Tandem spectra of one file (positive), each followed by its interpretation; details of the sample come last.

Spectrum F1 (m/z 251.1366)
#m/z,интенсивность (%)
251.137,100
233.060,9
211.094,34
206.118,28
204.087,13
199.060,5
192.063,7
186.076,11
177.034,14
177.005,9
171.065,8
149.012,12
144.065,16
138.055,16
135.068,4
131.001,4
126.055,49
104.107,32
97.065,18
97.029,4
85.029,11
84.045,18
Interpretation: Neutral losses: C3H9N to 192.063. Likely formula C11H20N2O3 ([M+Na]+, ion C11H20N2NaO3+). This ion alone may not settle the call. Observed at 0.5 min.

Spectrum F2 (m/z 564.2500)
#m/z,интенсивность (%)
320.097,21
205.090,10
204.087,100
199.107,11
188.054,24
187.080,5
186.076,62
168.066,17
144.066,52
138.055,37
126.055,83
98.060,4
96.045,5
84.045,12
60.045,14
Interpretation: Low-mass fragments fit 144.066 C6H10NO3+, 84.045 C4H6NO+, 60.045 C2H6NO+. No confident formula. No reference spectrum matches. Observed at 0.5 min.

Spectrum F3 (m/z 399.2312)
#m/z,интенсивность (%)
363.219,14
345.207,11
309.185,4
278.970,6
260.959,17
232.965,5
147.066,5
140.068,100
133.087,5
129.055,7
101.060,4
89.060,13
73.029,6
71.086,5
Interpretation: Low-mass fragments fit 89.060 C4H9O2+, 73.029 C3H5O2+. No confident formula. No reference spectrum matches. Observed at 1.4 min.

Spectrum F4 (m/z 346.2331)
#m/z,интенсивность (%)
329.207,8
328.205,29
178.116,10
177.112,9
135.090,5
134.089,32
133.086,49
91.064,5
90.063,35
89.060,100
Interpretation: Tentatively heptaethylene glycol, OCCOCCOCCOCCOCCOCCOCCO (C14H30O8, [M+NH4]+). What was isolated is the M+2 isotope of that ion. Observed at 1.7 min.

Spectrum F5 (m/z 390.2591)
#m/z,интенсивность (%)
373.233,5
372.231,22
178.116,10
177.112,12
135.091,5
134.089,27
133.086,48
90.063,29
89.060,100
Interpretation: Low-mass fragments fit 89.060 C4H9O2+. Formula candidates: C18H36N3O6+ 0.36. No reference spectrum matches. Observed at 1.9 min.

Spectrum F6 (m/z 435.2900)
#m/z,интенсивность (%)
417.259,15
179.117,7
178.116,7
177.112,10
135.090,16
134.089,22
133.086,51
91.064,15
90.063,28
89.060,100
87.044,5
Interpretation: Tentative composition C17H43N2O10+. This ion alone may not settle the call. Observed at 1.9 min.

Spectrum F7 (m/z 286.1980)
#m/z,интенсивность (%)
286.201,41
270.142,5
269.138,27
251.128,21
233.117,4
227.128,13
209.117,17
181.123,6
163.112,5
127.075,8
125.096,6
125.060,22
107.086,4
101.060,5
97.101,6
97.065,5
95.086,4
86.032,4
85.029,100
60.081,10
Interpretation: Low-mass fragments fit 85.029 C4H5O2+, 60.081 C3H10N+. No confident formula. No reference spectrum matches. Observed at 2.4 min.

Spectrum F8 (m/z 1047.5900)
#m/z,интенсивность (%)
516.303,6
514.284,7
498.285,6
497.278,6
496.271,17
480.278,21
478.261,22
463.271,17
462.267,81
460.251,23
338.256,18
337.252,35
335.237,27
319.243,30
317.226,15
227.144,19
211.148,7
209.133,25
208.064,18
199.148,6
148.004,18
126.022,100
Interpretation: Tentative composition C54H88NaO18+. This ion alone may not settle the call. Observed at 2.5 min.

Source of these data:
Source: Homo sapiens
Instrument: Q Exactive
Study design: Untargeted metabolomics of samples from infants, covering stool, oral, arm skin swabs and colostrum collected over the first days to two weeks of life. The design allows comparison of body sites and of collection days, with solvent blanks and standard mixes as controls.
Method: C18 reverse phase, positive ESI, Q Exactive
Extract: ethanol-water (9:1)
Time: day 3
Material: feces
MassIVE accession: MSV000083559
